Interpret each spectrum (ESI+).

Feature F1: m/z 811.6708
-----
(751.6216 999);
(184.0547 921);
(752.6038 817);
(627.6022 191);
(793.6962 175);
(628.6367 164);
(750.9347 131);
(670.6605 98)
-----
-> Best ion formula, uncertain: C47H92N2O6P+. This scan alone may not settle the call. Observed at 1358 s.

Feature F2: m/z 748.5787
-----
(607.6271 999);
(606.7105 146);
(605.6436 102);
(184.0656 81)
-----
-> Tentative formulas, best first: C41H84NO6P2+ (61% of fragment height). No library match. Observed at 1358 s.

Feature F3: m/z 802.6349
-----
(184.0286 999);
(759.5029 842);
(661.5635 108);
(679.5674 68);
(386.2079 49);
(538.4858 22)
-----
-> Best ion formula, uncertain: C45H89NO8P+. This scan alone may not settle the call. Estimated probability 0.79. Observed at 1361 s.
Annotated peaks: 184.0286 C8H9O3P+•; 679.5674 C38H80O7P+

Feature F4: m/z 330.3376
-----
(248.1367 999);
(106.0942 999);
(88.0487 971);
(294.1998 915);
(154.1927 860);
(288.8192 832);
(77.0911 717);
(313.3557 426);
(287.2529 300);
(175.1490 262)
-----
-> Best ion formula, uncertain: C20H44NO2+. Some main peaks are unassigned, so the spectrum may be mixed. Observed at 1363 s.

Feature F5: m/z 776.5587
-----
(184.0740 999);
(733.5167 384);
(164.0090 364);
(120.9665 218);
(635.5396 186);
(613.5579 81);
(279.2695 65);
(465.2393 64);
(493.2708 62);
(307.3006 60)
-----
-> Best ion formula, uncertain: C43H80NNaO7P+. Estimated probability 0.54. Observed at 1363 s.
Annotated peaks: 164.0090 C2H8NNaO4P+; 279.2695 C19H35O+; 307.3006 C21H39O+; 465.2393 C23H39NaO6P+; 493.2708 C25H43NaO6P+; 613.5579 C41H73O3+; 733.5167 C41H75NaO7P+

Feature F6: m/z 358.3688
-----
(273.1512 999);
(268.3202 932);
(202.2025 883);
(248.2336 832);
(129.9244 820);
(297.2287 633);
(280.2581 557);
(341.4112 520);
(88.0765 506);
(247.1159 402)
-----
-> Best ion formula, uncertain: C22H48NO2+. Observed at 1365 s.

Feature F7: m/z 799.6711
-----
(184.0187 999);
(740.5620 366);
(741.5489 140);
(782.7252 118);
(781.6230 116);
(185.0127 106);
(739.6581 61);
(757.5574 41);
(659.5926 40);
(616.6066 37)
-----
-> Best ion formula, uncertain: C46H92N2O6P+. This scan alone may not settle the call. Observed at 1369 s.

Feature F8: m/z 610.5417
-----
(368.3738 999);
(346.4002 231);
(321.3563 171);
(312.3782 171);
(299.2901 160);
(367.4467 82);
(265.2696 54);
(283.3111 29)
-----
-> Best ion formula, uncertain: C37H72NO5+. This scan alone may not settle the call. Observed at 1370 s.

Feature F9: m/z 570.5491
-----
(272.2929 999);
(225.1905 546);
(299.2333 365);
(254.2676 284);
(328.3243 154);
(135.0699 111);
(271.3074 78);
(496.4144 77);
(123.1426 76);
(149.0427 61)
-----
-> Best ion formula, uncertain: C35H72NO4+. This scan alone may not settle the call. Some main peaks are unassigned, so the spectrum may be mixed. Observed at 1371 s.

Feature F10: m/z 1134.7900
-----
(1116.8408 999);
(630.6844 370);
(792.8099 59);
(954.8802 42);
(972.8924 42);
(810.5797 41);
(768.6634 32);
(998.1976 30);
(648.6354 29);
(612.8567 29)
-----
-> Best ion formula, uncertain: C60H112NO18+. This scan alone may not settle the call. Observed at 1373 s.

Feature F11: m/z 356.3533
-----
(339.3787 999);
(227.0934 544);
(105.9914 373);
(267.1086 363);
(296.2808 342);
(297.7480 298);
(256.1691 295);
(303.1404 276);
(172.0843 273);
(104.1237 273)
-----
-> Composition C22H46NO2+; not identified further. Some main peaks are unassigned, so the spectrum may be mixed. Observed at 1378 s.

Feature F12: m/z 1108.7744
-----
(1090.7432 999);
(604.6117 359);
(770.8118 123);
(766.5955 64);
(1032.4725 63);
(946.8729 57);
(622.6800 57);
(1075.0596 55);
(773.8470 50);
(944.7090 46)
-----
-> Best ion formula, uncertain: C58H110NO18+. Estimated probability 0.60. Observed at 1379 s.
Possible structures for C58H109NO18 [M+H]+ (probability): CCCCCCCCCCCCCC=CC(O)C(COC1OC(CO)C(OC2OC(CO)C(OC3OC(CO)C(O)C(O)C3O)C(O)C2O)C(O)C1O)NC(=O)CCCCCCCCCCCCCCCCCCCCC 8%; Gb3Cer d18:0/22:1, CCCCCCCCC=CCCCCCCCCCCCC(=O)NC(COC1OC(CO)C(OC2OC(CO)C(OC3OC(CO)C(O)C(O)C3O)C(O)C2O)C(O)C1O)C(O)CCCCCCCCCCCCCCC 5%; iGb3Cer d18:1/22:0, CCCCCCCCCCCCCC=CC(O)C(COC1OC(CO)C(OC2OC(CO)C(O)C(OC3OC(CO)C(O)C(O)C3O)C2O)C(O)C1O)NC(=O)CCCCCCCCCCCCCCCCCCCCC 3%; something else 84%
Annotated peaks: 944.7090 C52H98NO13+; 1090.7432 C58H106O18+•

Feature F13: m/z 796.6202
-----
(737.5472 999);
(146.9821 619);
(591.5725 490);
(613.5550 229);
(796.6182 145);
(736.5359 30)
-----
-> Best ion formula, uncertain: C44H88NNaO7P+. Likely class: Glycerophospholipids. Estimated probability 0.80. Observed at 1381 s.
Annotated peaks: 146.9821 C2H5NaO4P+; 591.5725 C39H75O3+; 737.5472 C41H79NaO7P+; 796.6182 C44H88NNaO7P+ precursor

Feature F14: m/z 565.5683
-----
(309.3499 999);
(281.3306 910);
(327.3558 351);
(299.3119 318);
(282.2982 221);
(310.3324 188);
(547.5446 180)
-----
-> Composition C36H73N2O2+; not identified further. This scan alone may not settle the call. Some main peaks are unassigned, so the spectrum may be mixed. Observed at 1384 s.

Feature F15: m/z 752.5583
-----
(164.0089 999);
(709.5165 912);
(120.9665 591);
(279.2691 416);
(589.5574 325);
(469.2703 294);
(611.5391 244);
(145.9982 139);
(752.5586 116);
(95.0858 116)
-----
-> Best ion formula, uncertain: C41H80NNaO7P+. Likely class: Glycerophospholipids. This scan alone may not settle the call. Estimated probability 0.90. Observed at 1385 s.
Annotated peaks: 95.0858 C7H11+; 145.9982 C2H6NNaO3P+; 164.0089 C2H8NNaO4P+; 279.2691 C19H35O+; 469.2703 C23H43NaO6P+; 589.5574 C39H73O3+; 611.5391 C39H72NaO3+; 709.5165 C39H75NaO7P+; 752.5586 C41H80NNaO7P+ precursor

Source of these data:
Species: Homo sapiens
Acquired on: LTQ Orbitrap Velos
Run details: strain: HEK293T; material: cells; time: 48 h; treatment: viral protein orf9c plasmid
Data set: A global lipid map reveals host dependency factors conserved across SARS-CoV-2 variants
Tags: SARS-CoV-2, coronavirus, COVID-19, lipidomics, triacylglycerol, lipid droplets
